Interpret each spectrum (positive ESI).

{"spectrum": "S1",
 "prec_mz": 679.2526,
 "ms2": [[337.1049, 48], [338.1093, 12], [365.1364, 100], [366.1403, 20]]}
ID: Candidate ion formulas, none certain: C40H39O10+ 0.13. RT = 541 s

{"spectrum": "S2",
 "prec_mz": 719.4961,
 "ms2": [[87.0460, 2, "C4H7O2+"], [99.0802, 3, "C6H11O+"], [108.0856, 1], [115.0760, 2, "C6H11O2+"], [117.0902, 8, "C6H13O2+"], [157.1214, 7, "C9H17O2+"], [158.1279, 1], [159.1363, 1, "C9H19O2+"], [175.1329, 4, "C9H19O3+"], [177.1185, 1], [206.1375, 1], [215.1651, 2, "C12H23O3+"], [233.1719, 2], [295.1865, 1, "C15H28NaO4+"], [337.1073, 1], [429.2808, 1, "C21H42NaO7+"], [447.2868, 1], [467.3110, 1], [487.3216, 1, "C24H48NaO8+"], [716.8096, 1], [717.1594, 1], [719.4951, 100, "C36H72NaO12+ precursor"]]}
ID: Tentative composition C36H72NaO12+. (p = 0.53). RT = 596 s.
Chance of each structure for C36H72O12 [M+Na]+: 11% C=CCOCC(C)OCC(C)OCC(C)OCC(C)OCC(C)OCC(C)OCC(C)OCC(C)OCC(C)OCC(C)OCC(C)O (in silico); 89% something else

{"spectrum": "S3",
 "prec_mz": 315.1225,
 "ms2": [[105.0341, 36, "C7H5O+"], [149.0593, 100, "C9H9O2+"], [150.0621, 10]]}
ID: [M+H]+ of C18H18O5; probably Diethylene glycol dibenzoate, O=C(OCCOCCOC(=O)c1ccccc1)c1ccccc1 or a near isomer. (p = 0.89). RT = 576 s.
Chance of each structure for C18H18O5 [M+H]+: 42% Diethylene glycol dibenzoate, O=C(OCCOCCOC(=O)c1ccccc1)c1ccccc1; 58% something else

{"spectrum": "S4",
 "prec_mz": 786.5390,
 "ms2": [[87.0445, 3, "C4H7O2+"], [99.0800, 2, "C6H11O+"], [108.0855, 3], [115.0759, 2, "C6H11O2+"], [117.0917, 11, "C6H13O2+"], [137.1079, 2], [157.1215, 3, "C9H17O2+"], [166.1277, 3], [175.1324, 8, "C9H19O3+"], [184.0727, 12], [186.1232, 3], [233.1701, 4], [244.1687, 2], [291.2150, 3], [313.1980, 2], [337.1068, 4], [447.2897, 4], [563.3839, 2], [621.4202, 3], [679.4706, 2], [784.5771, 2], [786.5429, 100, "C44H78NNaO7P+ precursor"]]}
ID: Tentative composition C44H78NNaO7P+. Another ion of the same compound would help confirm this. (p = 0.79). RT = 576 s

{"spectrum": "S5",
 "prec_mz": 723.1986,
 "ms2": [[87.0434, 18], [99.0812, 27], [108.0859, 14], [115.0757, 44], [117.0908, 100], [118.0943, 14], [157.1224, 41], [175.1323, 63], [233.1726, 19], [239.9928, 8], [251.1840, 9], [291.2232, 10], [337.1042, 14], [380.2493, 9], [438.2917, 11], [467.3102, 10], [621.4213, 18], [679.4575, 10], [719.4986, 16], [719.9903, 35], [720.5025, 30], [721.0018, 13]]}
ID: Low-mass fragments fit 87.0434 C4H7O2+. Candidate ion formulas, none certain: C29H39O21+ 0.35. RT = 592 s

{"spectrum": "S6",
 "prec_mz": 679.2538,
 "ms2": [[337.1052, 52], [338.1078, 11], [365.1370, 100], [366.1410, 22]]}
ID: Candidate ion formulas, none certain: C40H39O10+ 0.17. RT = 511 s

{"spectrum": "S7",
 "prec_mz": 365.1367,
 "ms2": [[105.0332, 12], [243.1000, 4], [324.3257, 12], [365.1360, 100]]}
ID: Ion C20H22NaO5+, likely [M+Na]+ of C20H22O5; structure open. This scan alone may not settle the call. (p = 0.71). RT = 500 s

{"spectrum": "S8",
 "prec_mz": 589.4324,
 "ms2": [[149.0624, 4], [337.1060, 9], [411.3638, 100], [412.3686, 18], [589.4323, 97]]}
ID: Ion C30H62NaO9+, likely [M+Na]+ of C30H62O9; structure open. Another ion of the same compound would help confirm this. (p = 0.76). RT = 480 s

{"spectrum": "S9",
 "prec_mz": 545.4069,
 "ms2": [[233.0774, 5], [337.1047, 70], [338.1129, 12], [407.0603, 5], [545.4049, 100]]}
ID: Tentative composition C28H58NaO8+. Another ion of the same compound would help confirm this. RT = 482 s

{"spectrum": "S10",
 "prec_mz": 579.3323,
 "ms2": [[145.0056, 5, "C5H6O3P+"], [162.9791, 8, "C4H4O5P+"], [180.9672, 5], [180.9899, 46, "C4H6O6P+"], [199.0012, 9], [216.9917, 5, "C7H6O6P+"], [219.0028, 10], [235.0007, 39], [237.0535, 4], [244.9847, 15, "C8H6O7P+"], [262.9959, 100], [263.9978, 6], [264.9995, 5], [291.0685, 7], [293.1176, 5], [319.0591, 9], [337.1025, 10, "C13H22O8P+"], [338.1084, 5], [366.1386, 6], [375.1172, 6], [393.1338, 6, "C16H26O9P+"], [449.1974, 4, "C20H34O9P+"]]}
ID: Ion C28H52O10P+, likely [M+H]+ of C28H51O10P; structure open. This scan alone may not settle the call. (p = 0.77). RT = 496 s.
Chance of each structure for C28H51O10P [M+H]+: 13% CCCCOC(=O)CC(C(=O)OCCCC)P(=O)(OCCCC)C(CC(=O)OCCCC)C(=O)OCCCC (in silico); 87% something else

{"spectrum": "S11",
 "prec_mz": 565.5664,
 "ms2": [[281.2933, 17, "C18H37N2+"], [282.2796, 100, "C18H36NO+"], [283.2827, 21], [299.3074, 19, "C18H39N2O+"], [300.3099, 5], [309.3252, 9, "C20H41N2+"], [310.2477, 5], [310.3109, 84, "C20H40NO+"], [311.3137, 17], [327.3373, 19, "C20H43N2O+"], [328.3387, 9], [365.1345, 5], [565.5695, 7, "C36H73N2O2+ precursor"]]}
ID: [M+H]+ of C36H72N2O2; probably N-[2-(hexadecanoylamino)ethyl]octadecanamide, CCCCCCCCCCCCCCCCCC(=O)NCCNC(=O)CCCCCCCCCCCCCCC or a near isomer. Class: Fatty Acyls. (p = 0.73). RT = 571 s.
Chance of each structure for C36H72N2O2 [M+H]+: 73% N-[2-(hexadecanoylamino)ethyl]octadecanamide, CCCCCCCCCCCCCCCCCC(=O)NCCNC(=O)CCCCCCCCCCCCCCC; 27% something else

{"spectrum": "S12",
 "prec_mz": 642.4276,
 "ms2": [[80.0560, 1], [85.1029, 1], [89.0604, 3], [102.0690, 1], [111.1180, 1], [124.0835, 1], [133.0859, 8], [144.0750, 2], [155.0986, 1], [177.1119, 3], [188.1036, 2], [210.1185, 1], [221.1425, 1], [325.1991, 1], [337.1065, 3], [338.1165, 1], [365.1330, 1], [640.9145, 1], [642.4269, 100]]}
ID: Low-mass fragments fit 111.1180 C8H15+, 89.0604 C4H9O2+, 85.1029 C6H13+. Commonly read as 89.0604 (polyethylene glycol unit), though other structures fit. RT = 541 s

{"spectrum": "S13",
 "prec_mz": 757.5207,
 "ms2": [[117.0907, 8, "C6H13O2+"], [157.1235, 3, "C9H17O2+"], [175.1329, 4, "C9H19O3+"], [184.0719, 21], [186.1219, 5], [233.1727, 3], [337.1060, 4], [389.2487, 2], [447.2956, 3], [505.3372, 2], [563.3856, 2], [679.4683, 3], [757.5212, 100, "C42H75N2NaO6P+ precursor"]]}
ID: Tentative composition C42H75N2NaO6P+. Another ion of the same compound would help confirm this. (p = 0.73). RT = 565 s

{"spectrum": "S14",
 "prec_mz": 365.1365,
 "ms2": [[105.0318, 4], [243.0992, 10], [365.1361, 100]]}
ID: Tentative composition C20H22NaO5+. (p = 0.63). RT = 562 s.
Chance of each structure for C20H22O5 [M+Na]+: 29% Di(propylene glycol) dibenzoate, CC(COCC(C)OC(=O)c1ccccc1)OC(=O)c1ccccc1; 9% 2-(2-benzoyloxypropoxy)propyl benzoate, CC(COC(=O)c1ccccc1)OCC(C)OC(=O)c1ccccc1; 6% 3-(3-benzoyloxypropoxy)propyl benzoate, O=C(OCCCOCCCOC(=O)c1ccccc1)c1ccccc1; 5% [2-(benzoyloxymethyl)-2-(hydroxymethyl)butyl] benzoate, CCC(CO)(COC(=O)c1ccccc1)COC(=O)c1ccccc1; 51% something else

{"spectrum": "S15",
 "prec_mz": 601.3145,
 "ms2": [[177.0313, 4], [179.0671, 12, "C8H12NaO3+"], [259.0356, 15], [261.1083, 2], [315.0983, 37], [316.1017, 4], [337.1072, 3], [365.1393, 4], [366.1412, 2], [407.0584, 3], [427.1864, 3, "C19H33NaO7P+"], [443.1789, 5, "C19H33NaO8P+"], [445.1899, 2], [471.1807, 12, "C20H33NaO9P+"], [472.1663, 3], [499.2454, 11], [501.2581, 5], [527.2410, 14, "C24H41NaO9P+ (C4H10O lost)"], [528.2484, 5], [545.2501, 21, "C24H43NaO10P+ (C4H8 lost)"], [546.2516, 6], [601.3140, 100, "C28H51NaO10P+ precursor"]]}
ID: Ion C28H51NaO10P+, likely [M+Na]+ of C28H51O10P; structure open. This scan alone may not settle the call. (p = 0.77). RT = 495 s

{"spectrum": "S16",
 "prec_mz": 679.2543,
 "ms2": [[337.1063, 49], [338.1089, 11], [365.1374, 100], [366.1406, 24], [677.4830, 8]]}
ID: Candidate ion formulas, none certain: C40H39O10+ 0.14. RT = 482 s

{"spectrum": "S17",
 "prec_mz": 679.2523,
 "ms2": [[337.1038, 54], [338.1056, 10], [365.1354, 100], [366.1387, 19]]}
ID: Candidate ion formulas, none certain: C40H39O10+ 0.13. RT = 578 s

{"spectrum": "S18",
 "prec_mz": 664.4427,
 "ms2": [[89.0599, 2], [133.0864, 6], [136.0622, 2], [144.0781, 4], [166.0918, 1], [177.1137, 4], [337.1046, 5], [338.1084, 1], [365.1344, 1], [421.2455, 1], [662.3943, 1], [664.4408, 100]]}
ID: Low-mass fragments fit 89.0599 C4H9O2+. Commonly read as 89.0599 (polyethylene glycol unit), though other structures fit. Candidate ion formulas, none certain: C37H62NO9+ 0.13. RT = 541 s

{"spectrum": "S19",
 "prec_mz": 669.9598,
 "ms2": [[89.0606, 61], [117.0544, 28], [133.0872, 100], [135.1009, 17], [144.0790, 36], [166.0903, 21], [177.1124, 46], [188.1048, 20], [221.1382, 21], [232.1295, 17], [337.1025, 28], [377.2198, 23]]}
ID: Low-mass fragments fit 135.1009 C6H15O3+, 117.0544 C5H9O3+, 89.0606 C4H9O2+. Commonly read as 89.0606 (polyethylene glycol unit), though other structures fit. RT = 502 s

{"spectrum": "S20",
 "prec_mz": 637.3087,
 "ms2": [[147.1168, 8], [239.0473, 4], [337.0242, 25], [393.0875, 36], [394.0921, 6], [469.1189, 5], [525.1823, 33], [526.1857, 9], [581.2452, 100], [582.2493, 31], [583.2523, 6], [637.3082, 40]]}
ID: Mass differences fit C4H8 to 581.2452. Candidate ion formulas, none certain: C29H49O15+ 0.44. RT = 497 s

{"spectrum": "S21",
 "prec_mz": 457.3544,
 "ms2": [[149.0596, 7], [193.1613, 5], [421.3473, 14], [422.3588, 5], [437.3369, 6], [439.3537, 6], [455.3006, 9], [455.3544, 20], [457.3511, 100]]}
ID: Tentative composition C30H47O3+. What was isolated is the M+2 isotope of that ion. RT = 484 s

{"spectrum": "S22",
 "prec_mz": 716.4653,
 "ms2": [[89.0617, 3, "C4H9O2+"], [117.0911, 2, "C6H13O2+"], [133.0865, 6, "C6H13O3+"], [144.0762, 3], [166.0879, 4, "C9H12NO2+"], [177.1125, 5, "C8H17O4+"], [186.1228, 2], [188.1005, 2], [333.1936, 2, "C16H29O7+"], [337.1037, 3], [377.2122, 2], [389.2552, 2], [399.2160, 8], [409.7758, 2], [417.0884, 2], [438.2915, 2, "C21H44NO6S+"], [447.2981, 2, "C23H43O8+"], [467.3123, 2], [713.4653, 3], [716.4653, 100, "C34H70NO12S+ precursor"]]}
ID: Tentative composition C34H70NO12S+. This scan alone may not settle the call. (p = 0.67). RT = 501 s

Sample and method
Mass spectrometer: maXis
Method: C18 RP-UPLC maXis Impact positive mode
Run type: blank
